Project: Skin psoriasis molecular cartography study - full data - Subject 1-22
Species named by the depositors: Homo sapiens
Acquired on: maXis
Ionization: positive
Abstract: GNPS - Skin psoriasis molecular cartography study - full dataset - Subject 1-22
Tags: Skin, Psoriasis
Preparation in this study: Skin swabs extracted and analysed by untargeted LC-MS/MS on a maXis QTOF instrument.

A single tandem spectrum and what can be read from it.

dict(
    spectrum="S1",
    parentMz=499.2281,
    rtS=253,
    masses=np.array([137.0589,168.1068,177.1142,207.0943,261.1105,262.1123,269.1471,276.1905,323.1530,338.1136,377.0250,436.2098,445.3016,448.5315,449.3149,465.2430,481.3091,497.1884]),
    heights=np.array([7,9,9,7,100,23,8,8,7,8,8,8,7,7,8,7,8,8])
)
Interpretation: Best ion formula, uncertain: C26H36NaO8+. This scan alone may not settle the call. (p = 0.75).
Peak formulas, by exact mass: 137.0589 = C8H9O2+
